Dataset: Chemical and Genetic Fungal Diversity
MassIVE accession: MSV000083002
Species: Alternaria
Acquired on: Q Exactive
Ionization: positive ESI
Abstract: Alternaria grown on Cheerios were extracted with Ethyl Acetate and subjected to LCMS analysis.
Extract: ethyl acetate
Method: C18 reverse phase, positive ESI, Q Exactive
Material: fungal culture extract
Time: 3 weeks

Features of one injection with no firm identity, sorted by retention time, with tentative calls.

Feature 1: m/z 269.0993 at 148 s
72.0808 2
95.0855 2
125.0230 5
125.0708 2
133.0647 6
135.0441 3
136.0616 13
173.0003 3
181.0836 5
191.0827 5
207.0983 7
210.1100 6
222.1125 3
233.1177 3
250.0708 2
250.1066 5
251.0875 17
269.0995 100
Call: Ion formula probably C11H18NaO6+. Another ion of the same compound would help confirm this.

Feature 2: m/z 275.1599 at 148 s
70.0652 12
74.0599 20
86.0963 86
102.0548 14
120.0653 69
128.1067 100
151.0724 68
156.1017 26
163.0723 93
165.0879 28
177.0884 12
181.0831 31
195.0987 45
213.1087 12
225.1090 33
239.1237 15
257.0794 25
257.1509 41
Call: Ion C12H23N2O5+, likely [M+H]+ of C12H22N2O5; structure open.

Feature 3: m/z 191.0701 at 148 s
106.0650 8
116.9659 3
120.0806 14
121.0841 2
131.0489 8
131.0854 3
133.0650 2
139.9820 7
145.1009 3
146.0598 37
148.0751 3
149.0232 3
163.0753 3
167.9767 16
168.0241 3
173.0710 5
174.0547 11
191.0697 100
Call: Losses from the precursor: C2H4O2 to 131.0489. Low-mass fragments fit 131.0854 C10H11+.

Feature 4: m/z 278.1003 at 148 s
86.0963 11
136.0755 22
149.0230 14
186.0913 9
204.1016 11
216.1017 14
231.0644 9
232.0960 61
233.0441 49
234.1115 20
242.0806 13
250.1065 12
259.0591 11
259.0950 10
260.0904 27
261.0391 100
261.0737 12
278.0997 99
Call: Ion formula probably C12H17NNaO5+. This scan alone may not settle the call.

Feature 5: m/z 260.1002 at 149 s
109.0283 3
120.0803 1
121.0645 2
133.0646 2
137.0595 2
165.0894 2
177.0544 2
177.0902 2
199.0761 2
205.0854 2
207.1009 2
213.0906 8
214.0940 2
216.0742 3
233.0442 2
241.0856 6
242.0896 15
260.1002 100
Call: Losses from the precursor: H2O to 242.0896. Low-mass fragments fit 121.0645 C8H9O+, 120.0803 C8H10N+, 109.0283 C6H5O2+.

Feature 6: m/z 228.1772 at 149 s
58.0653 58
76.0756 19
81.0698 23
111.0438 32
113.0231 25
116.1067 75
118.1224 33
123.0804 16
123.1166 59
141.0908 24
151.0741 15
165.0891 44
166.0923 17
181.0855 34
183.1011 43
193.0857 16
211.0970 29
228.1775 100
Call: Low-mass fragments fit 123.1166 C9H15+, 81.0698 C6H9+, 58.0653 C3H8N+.

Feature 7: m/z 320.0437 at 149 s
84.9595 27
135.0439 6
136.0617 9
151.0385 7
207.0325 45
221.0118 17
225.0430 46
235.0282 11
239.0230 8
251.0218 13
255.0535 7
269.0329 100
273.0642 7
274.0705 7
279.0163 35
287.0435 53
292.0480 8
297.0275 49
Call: Low-mass fragments fit 136.0617 C5H6N5+.

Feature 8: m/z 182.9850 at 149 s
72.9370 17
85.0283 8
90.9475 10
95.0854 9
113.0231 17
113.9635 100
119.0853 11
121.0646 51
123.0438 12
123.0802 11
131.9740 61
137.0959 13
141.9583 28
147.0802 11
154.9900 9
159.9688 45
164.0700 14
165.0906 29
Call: Reads as iron adduct ion (FeC5H7N2O2+). This scan alone may not settle the call.

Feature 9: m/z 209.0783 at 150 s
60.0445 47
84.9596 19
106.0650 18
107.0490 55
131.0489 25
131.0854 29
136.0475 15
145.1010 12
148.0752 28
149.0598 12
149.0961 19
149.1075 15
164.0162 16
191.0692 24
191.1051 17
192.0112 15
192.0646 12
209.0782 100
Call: Low-mass fragments fit 106.0650 C7H8N+, 60.0445 C2H6NO+.

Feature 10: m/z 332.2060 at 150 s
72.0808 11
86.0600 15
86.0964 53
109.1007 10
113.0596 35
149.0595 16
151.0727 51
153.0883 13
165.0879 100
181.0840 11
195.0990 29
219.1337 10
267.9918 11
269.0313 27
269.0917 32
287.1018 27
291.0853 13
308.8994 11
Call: Ion formula probably C16H30NO6+. This scan alone may not settle the call. Some main peaks are unassigned, so the spectrum may be mixed.

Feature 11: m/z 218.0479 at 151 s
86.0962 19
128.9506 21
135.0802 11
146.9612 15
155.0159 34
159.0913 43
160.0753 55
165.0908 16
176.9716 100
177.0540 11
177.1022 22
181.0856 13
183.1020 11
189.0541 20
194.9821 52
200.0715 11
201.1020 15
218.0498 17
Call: No annotation.

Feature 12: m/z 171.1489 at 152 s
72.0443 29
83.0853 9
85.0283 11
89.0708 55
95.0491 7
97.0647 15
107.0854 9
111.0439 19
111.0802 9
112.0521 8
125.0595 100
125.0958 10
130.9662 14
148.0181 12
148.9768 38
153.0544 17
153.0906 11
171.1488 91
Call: Composition C9H19N2O+; not identified further. This scan alone may not settle the call.

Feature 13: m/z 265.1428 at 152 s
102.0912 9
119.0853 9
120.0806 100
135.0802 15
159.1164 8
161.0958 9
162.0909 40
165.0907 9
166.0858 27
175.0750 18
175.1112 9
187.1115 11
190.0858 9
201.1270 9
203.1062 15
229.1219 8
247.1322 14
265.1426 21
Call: Losses from the precursor: H2O to 247.1322. Low-mass fragments fit 159.1164 C12H15+, 135.0802 C9H11O+, 120.0806 C8H10N+, 119.0853 C9H11+, 102.0912 C5H12NO+. Commonly read as 120.0806 (phenylalanine immonium), though other structures fit.

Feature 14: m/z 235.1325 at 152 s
147.1169 10 C11H15+ loss of C3H4O3
157.1007 14 C12H13+ loss of C2H6O3
159.1165 15 C12H15+ loss of C2H4O3
161.0960 15 C11H13O+ loss of C3H6O2
175.0748 12 C11H11O2+ loss of C3H8O
175.1112 16 C12H15O+ loss of C2H4O2
179.1065 10 C11H15O2+ loss of C3H4O
185.0955 11 C13H13O+ loss of CH6O2
189.0544 29
189.0897 17 C12H13O2+ loss of C2H6O
189.1267 14 C13H17O+ loss of CH2O2
190.0839 9
191.0699 16 C11H11O3+ loss of C3H8
193.0494 12
193.1385 17
217.0492 60
217.0844 42
235.1327 100 C14H19O3+ precursor
Call: Composition C14H19O3+; not identified further. Class: Pyrans. May be an in-source fragment.

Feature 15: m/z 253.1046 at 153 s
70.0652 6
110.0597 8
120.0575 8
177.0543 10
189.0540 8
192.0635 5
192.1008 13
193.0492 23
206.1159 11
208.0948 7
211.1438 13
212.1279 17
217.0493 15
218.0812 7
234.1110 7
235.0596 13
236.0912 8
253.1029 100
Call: Low-mass fragments fit 110.0597 C6H8NO+, 70.0652 C4H8N+. Commonly read as 70.0652 (proline immonium), though other structures fit.
